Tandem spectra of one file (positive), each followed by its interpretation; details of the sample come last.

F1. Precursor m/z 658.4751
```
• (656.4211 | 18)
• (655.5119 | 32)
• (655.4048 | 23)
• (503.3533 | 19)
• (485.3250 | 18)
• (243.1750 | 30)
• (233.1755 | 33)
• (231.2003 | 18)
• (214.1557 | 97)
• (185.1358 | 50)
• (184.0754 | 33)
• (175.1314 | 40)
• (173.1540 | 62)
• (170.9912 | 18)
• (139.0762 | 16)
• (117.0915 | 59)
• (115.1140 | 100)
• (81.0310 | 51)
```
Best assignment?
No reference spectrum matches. Formula: undetermined. Small ions: 173.1540 C10H21O2+. tR 12.8 min.

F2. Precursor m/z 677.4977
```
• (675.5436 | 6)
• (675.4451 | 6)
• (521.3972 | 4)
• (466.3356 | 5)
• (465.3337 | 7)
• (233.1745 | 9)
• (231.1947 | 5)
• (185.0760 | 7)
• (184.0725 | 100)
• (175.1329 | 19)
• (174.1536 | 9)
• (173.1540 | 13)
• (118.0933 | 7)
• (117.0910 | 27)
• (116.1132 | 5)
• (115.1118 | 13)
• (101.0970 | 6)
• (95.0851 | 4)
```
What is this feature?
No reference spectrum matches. Formula: undetermined. Small ions: 173.1540 C10H21O2+, 117.0910 C6H13O2+, 115.1118 C7H15O+. tR 12.8 min.

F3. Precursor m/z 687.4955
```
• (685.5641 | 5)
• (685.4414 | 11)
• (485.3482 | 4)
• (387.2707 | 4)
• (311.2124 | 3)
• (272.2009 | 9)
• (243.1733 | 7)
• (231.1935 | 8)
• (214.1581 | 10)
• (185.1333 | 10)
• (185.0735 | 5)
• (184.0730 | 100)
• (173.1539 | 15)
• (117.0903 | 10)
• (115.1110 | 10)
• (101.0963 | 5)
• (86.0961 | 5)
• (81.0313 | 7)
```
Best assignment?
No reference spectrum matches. Formula: undetermined. Small ions: 173.1539 C10H21O2+, 86.0961 C5H12N+. tR 13.0 min.

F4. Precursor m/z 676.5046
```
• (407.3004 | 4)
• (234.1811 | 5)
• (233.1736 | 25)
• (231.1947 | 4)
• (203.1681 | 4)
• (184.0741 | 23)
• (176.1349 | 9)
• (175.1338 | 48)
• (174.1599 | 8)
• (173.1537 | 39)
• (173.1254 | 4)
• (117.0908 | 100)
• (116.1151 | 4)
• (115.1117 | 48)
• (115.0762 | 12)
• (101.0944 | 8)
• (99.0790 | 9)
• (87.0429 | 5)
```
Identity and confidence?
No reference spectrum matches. Formula: undetermined. Small ions: 173.1537 C10H21O2+, 117.0908 C6H13O2+, 115.1117 C7H15O+. tR 13.1 min.

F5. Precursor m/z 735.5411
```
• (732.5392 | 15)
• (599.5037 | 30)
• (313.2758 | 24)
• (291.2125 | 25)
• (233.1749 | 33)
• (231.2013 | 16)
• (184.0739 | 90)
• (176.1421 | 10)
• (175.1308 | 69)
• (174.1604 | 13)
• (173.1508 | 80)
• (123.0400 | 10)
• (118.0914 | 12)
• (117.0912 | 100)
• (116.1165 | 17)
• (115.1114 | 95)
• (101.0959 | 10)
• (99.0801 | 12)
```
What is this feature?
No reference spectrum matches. Formula: undetermined. Small ions: 174.1604 C8H20N3O+, 117.0912 C6H13O2+, 115.1114 C7H15O+, 101.0959 C6H13O+, 99.0801 C6H11O+. tR 13.4 min.

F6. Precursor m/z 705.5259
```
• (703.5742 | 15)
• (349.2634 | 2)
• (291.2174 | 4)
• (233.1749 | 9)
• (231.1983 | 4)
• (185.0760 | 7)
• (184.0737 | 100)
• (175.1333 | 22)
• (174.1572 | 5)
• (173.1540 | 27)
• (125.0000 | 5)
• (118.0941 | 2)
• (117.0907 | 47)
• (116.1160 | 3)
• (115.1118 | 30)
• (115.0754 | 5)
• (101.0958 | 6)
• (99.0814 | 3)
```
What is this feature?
A weak lead: PC 30:1, C38H74NO8P, [M+H]+. What was isolated is the M+1 isotope of that ion. tR 13.4 min.

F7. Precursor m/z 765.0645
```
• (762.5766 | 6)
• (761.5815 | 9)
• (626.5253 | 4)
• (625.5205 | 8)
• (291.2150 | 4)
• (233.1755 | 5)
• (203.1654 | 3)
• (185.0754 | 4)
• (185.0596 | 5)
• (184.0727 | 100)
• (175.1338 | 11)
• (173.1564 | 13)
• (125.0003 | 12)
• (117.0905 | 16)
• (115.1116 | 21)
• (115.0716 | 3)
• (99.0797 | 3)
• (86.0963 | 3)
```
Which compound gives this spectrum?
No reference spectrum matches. Formula: undetermined. Small ions: 117.0905 C6H13O2+, 115.1116 C7H15O+. tR 13.7 min.

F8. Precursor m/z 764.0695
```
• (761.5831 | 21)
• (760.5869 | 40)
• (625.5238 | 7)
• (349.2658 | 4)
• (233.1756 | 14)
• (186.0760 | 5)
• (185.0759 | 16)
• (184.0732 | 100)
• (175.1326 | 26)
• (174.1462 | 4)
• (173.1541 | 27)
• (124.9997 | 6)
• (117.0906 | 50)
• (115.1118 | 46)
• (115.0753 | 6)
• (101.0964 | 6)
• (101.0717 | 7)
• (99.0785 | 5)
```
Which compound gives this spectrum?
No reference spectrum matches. Formula: undetermined. Small ions: 117.0906 C6H13O2+, 115.1118 C7H15O+, 115.0753 C6H11O2+, 101.0964 C6H13O+. tR 14.0 min.

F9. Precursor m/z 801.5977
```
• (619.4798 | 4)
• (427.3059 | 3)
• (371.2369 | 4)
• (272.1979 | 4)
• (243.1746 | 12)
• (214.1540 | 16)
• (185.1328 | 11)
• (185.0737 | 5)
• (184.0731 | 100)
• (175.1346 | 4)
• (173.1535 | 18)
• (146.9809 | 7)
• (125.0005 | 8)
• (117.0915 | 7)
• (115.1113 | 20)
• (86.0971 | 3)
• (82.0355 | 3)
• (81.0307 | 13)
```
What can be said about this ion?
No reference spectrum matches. Formula: undetermined. Small ions: 173.1535 C10H21O2+, 115.1113 C7H15O+. tR 14.3 min.

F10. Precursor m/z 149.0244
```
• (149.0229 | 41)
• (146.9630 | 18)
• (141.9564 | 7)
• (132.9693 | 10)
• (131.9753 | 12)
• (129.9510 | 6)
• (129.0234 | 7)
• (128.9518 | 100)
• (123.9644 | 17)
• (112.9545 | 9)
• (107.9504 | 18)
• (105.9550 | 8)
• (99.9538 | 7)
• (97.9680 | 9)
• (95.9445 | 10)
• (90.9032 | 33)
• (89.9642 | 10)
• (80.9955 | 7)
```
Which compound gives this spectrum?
Likely inorganic or metal-containing ion. tR 15.0 min.

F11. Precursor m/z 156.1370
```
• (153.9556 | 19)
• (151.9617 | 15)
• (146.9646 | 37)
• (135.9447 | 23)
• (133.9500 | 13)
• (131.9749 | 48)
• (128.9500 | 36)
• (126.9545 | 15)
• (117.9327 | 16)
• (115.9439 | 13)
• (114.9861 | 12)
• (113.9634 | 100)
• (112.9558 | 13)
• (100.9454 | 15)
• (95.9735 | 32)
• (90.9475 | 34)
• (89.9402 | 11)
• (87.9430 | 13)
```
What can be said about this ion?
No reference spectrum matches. Formula: undetermined. tR 15.0 min.

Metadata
Species: Homo sapiens
Instrument: maXis 4G
Preparation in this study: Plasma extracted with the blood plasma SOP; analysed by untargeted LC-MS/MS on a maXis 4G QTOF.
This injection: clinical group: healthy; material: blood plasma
Dataset: Nobel twin study blood plasma
